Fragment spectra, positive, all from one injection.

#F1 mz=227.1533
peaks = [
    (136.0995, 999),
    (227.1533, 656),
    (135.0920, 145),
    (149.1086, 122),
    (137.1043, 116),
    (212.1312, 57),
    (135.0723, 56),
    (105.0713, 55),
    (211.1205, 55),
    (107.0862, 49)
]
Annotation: Neutral losses: C6H6 to 149.1086. Likely formula C15H18N2 ([M+H]+, ion C15H19N2+). A better scan would help confirm this. RT 292 s.

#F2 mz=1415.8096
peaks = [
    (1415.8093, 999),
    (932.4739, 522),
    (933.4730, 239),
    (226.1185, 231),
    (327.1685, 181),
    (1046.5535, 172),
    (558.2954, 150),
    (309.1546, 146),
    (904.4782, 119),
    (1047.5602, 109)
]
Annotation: Formula: undetermined. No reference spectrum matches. RT 319 s.

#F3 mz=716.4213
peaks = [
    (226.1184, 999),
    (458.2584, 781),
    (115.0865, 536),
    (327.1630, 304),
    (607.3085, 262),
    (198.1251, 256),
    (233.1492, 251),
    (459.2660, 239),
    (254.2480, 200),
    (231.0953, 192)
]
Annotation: Small ions: 115.0865 C5H11N2O+. Formula: undetermined. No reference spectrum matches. RT 337 s.

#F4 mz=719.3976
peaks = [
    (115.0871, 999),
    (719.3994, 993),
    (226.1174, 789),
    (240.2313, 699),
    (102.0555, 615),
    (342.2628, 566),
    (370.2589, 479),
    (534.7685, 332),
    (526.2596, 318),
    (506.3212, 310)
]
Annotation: Small ions: 115.0871 C5H11N2O+, 102.0555 C4H8NO2+. Formula: undetermined. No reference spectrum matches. RT 319 s.

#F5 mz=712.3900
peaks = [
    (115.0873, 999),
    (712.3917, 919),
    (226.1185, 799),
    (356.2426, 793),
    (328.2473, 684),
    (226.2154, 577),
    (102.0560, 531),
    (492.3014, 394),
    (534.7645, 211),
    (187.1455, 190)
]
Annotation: Small ions: 115.0873 C5H11N2O+, 102.0560 C4H8NO2+. Formula: undetermined. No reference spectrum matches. RT 309 s.

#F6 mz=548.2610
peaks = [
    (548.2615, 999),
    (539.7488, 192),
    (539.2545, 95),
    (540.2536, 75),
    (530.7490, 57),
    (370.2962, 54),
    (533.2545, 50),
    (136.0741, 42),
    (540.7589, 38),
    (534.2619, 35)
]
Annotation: Formula: undetermined. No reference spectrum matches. RT 285 s.

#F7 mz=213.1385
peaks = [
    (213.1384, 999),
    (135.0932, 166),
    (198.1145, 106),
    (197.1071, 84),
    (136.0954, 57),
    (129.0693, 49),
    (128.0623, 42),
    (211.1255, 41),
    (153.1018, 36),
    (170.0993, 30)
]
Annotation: Neutral losses: C6H6 to 135.0932. Likely formula C14H16N2 ([M+H]+, ion C14H17N2+). A better scan would help confirm this. RT 273 s.

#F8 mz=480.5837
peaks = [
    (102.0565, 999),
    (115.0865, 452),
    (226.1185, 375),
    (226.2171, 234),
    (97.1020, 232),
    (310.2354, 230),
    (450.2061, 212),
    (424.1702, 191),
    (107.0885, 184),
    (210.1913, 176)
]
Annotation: Small ions: 115.0865 C5H11N2O+, 102.0565 C4H8NO2+, 97.1020 C7H13+. Formula: undetermined. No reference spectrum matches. RT 309 s.

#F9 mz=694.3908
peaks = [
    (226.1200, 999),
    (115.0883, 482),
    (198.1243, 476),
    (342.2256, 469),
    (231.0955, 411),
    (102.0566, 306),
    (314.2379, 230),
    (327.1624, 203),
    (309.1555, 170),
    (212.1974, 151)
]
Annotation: Small ions: 115.0883 C5H11N2O+, 102.0566 C4H8NO2+. Formula: undetermined. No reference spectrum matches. RT 298 s.

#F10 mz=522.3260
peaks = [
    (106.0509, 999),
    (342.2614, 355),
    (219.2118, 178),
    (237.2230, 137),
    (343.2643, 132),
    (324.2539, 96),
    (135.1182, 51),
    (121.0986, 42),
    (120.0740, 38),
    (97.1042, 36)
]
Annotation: Neutral losses: C6H12O6 to 342.2614. Likely formula C25H47NO10 ([M+H]+, ion C25H48NO10+). Likely class: Fatty Acyls. RT 269 s.

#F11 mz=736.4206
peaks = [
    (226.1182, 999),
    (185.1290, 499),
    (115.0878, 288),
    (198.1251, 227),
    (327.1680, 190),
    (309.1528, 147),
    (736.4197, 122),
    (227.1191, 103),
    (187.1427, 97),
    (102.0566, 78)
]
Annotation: Small ions: 115.0878 C5H11N2O+, 102.0566 C4H8NO2+. Formula: undetermined. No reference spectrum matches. RT 314 s.

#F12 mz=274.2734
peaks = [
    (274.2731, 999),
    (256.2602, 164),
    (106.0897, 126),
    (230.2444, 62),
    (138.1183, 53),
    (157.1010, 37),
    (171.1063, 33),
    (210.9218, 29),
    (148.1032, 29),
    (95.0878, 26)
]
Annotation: Tentative composition C16H36NO2+. RT 295 s.

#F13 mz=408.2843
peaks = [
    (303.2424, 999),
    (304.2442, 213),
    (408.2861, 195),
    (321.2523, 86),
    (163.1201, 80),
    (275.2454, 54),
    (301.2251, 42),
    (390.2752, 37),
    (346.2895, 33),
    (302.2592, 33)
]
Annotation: Tentative formulas, best first: C22H38N3O4+ (75% of fragment height). The first would be C22H37N3O4 as [M+H]+. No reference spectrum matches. RT 282 s.

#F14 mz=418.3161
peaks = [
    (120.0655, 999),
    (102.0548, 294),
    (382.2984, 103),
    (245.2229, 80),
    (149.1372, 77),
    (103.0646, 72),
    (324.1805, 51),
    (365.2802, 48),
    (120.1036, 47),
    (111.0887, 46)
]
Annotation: Neutral losses: 2 H2O to 382.2984. Likely formula C22H43NO6 ([M+H]+, ion C22H44NO6+). Likely class: Carboxylic acids and derivatives. RT 268 s.
Possible structures for C22H43NO6 [M+H]+ (probability): 2-(9,10-dihydroxyoctadecanoylamino)-3-hydroxybutanoic acid, CCCCCCCCC(O)C(O)CCCCCCCC(=O)NC(C(=O)O)C(C)O: 44%; none of these: 56%

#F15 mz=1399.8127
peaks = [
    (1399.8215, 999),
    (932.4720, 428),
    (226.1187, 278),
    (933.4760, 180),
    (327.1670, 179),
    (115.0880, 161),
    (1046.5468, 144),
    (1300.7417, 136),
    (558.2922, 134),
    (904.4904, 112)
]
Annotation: Small ions: 115.0880 C5H11N2O+. Formula: undetermined. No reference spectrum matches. RT 339 s.

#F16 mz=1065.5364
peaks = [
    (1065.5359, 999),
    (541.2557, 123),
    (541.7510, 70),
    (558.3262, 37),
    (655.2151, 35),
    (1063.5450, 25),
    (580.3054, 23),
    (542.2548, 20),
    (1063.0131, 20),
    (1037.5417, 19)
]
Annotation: Neutral losses: CO to 1037.5417. Composition C48H74N12NaO14+; not identified further. Another ion of the same compound would help confirm this. RT 275 s.

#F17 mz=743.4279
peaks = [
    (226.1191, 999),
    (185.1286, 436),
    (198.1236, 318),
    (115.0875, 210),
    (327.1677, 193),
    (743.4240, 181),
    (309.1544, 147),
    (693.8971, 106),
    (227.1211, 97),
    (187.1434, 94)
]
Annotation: Small ions: 115.0875 C5H11N2O+. Formula: undetermined. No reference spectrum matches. RT 321 s.

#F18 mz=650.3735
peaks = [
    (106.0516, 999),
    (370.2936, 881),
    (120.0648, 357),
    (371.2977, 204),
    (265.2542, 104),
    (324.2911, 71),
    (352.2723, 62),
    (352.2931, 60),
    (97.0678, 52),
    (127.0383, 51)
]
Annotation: Tentative composition C31H56NO13+. RT 293 s.

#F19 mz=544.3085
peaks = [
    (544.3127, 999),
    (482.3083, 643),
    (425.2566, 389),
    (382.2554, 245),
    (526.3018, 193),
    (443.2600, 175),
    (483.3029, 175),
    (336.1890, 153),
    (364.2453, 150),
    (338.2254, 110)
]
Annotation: Neutral losses: H2O to 526.3018, C6H10O5 to 382.2554, C6H12O6 to 364.2453. Likely formula C25H47NO10 ([M+Na]+, ion C25H47NNaO10+). Another ion of the same compound would help confirm this. RT 255 s.

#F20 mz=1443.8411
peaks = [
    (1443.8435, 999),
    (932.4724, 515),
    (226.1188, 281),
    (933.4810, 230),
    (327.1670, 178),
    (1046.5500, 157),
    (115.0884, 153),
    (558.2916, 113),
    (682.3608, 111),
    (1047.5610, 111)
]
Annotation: Tentatively Lyngbyacyclamide A, CCCCCCCC1CC(=O)NC(C(C)C)C(=O)NC(C(O)C(C)C)C(=O)NC(CCO)C(=O)NC(CC(C)C)C(=O)NC(CCC(N)=O)C(=O)N(C)C(C(C)CC)C(=O)NC(C(O)C(N)=O)C(=O)NC(C(C)O)C(=O)N2CCCC2C(=O)NC(Cc2ccccc2)C(=O)NC(C(C)O)C(=O)N1 or a related isomer (C69H114N14O19, [M+H]+). RT 341 s.

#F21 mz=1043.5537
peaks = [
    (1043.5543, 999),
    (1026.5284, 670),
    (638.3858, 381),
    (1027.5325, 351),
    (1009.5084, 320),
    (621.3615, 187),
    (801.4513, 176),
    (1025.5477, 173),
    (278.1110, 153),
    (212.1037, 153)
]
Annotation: Neutral losses: NH3 to 1026.5284, H2O to 1025.5477. Tentatively epichlicin, CCCCCCCCCCCC1CC(=O)NC(CC(N)=O)C(=O)NC(Cc2ccc(O)cc2)C(=O)NC(CC(N)=O)C(=O)NC(CCC(N)=O)C(=O)NC(CO)C(=O)NC(CC(N)=O)C(=O)N2CCCC2C(=O)N1 or a related isomer (C48H74N12O14, [M+H]+). RT 275 s.

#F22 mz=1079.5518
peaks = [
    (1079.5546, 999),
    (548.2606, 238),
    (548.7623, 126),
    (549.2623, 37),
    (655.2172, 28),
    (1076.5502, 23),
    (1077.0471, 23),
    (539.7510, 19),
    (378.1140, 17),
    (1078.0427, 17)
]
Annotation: Tentative composition C49H76N12NaO14+. Another ion of the same compound would help confirm this. RT 285 s.

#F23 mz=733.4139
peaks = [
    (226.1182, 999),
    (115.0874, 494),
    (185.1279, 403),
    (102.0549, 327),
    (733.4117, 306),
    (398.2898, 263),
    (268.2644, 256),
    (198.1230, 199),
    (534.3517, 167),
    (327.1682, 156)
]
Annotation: Small ions: 115.0874 C5H11N2O+, 102.0549 C4H8NO2+. Formula: undetermined. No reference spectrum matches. RT 342 s.

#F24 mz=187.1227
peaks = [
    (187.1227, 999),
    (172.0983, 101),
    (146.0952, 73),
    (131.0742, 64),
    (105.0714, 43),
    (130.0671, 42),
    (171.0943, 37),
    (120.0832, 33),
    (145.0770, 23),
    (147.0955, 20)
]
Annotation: Neutral losses: C3H6 to 145.0770. Composition C12H15N2+; not identified further. A better scan would help confirm this. RT 260 s.

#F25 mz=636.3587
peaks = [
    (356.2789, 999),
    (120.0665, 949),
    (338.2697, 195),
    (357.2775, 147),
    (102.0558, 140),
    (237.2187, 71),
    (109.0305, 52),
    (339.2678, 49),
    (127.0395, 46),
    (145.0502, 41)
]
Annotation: Likely formula C30H53NO13 ([M+H]+, ion C30H54NO13+). RT 275 s.

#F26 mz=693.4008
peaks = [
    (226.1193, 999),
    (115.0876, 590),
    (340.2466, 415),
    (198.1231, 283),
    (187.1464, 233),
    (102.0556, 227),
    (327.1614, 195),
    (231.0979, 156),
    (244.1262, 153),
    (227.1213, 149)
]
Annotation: Small ions: 115.0876 C5H11N2O+, 102.0556 C4H8NO2+. Formula: undetermined. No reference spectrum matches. RT 328 s.

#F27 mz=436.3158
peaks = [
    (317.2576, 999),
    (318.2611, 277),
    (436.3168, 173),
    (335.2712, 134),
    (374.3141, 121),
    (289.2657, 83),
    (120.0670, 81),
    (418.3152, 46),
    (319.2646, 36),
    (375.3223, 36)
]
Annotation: Tentative formulas, best first: C24H42N3O4+ (73% of fragment height). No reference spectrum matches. RT 312 s.

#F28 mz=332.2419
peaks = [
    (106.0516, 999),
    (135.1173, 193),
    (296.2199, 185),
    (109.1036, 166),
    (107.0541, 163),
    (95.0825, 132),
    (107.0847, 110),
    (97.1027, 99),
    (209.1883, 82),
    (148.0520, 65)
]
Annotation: Likely formula C17H33NO5 ([M+H]+, ion C17H34NO5+). RT 265 s.

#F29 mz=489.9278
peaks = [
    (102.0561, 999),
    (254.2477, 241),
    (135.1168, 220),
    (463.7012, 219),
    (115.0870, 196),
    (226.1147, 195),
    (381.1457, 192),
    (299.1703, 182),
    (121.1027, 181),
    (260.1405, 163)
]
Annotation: Small ions: 121.1027 C9H13+, 115.0870 C5H11N2O+, 102.0561 C4H8NO2+. Formula: undetermined. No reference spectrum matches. RT 333 s.

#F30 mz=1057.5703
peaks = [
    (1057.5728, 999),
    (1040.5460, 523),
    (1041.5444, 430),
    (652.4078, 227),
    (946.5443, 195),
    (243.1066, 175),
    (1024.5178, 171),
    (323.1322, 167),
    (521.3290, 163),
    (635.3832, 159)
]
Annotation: Neutral losses: NH3 to 1040.5460. Tentatively Iturin A-4, CC(C)CCCCCCCCCC1CC(O)=NC(CC(N)=O)C(O)=NC(Cc2ccc(O)cc2)C(O)=NC(CC(N)=O)C(O)=NC(CCC(N)=O)C(=O)N2CCCC2C(O)=NC(CC(N)=O)C(O)=NC(CO)C(O)=N1 or a related isomer (C49H76N12O14, [M+H]+). A better scan would help confirm this. RT 287 s.
Possible structures for C49H76N12O14 [M+H]+ (probability): Iturin A-4, CC(C)CCCCCCCCCC1CC(O)=NC(CC(N)=O)C(O)=NC(Cc2ccc(O)cc2)C(O)=NC(CC(N)=O)C(O)=NC(CCC(N)=O)C(=O)N2CCCC2C(O)=NC(CC(N)=O)C(O)=NC(CO)C(O)=N1: 31%; C-15 iturin A, CCC(C)CCCCCCCCC1CC(=O)NC(CC(N)=O)C(=O)NC(Cc2ccc(O)cc2)C(=O)NC(CC(N)=O)C(=O)NC(CCC(N)=O)C(=O)N2CCCC2C(=O)NC(CC(N)=O)C(=O)NC(CO)C(=O)N1: 3%; none of these: 66%

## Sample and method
Source: Bacillus subtilis
Mass spectrometer: maXis
Genotype: morphotype S
Strain: EA-CB0015
Project: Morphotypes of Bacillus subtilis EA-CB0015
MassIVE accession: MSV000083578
